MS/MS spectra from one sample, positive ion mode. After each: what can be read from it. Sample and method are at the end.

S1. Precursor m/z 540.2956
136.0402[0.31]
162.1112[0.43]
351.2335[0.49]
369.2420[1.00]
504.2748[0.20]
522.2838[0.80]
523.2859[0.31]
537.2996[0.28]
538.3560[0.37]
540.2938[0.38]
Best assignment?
Mass differences fit H2O to 522.2838, 2 H2O to 504.2748. Retention 3.3 min.

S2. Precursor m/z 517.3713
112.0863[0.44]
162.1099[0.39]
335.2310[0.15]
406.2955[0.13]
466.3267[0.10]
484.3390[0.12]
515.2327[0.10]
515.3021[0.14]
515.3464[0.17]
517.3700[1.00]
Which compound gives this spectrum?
Unassigned. Retention 3.3 min.

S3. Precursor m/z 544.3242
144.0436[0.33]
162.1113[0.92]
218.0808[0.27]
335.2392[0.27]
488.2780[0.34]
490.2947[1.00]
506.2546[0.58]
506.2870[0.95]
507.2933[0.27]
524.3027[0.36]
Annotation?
Tentative composition C31H46NO7+. Retention 3.4 min.
Peak formulas, by exact mass: 490.2947 C31H40NO4+; 335.2392 C17H35O6+; 218.0808 C12H12NO3+; 162.1113 C7H16NO3+; 144.0436 C9H6NO+

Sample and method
Organism or sample type: Homo sapiens
Mass spectrometer: maXis
Material: feces (swab extract)
Extract: 90% ethanol
Project: AMG 500 09202016
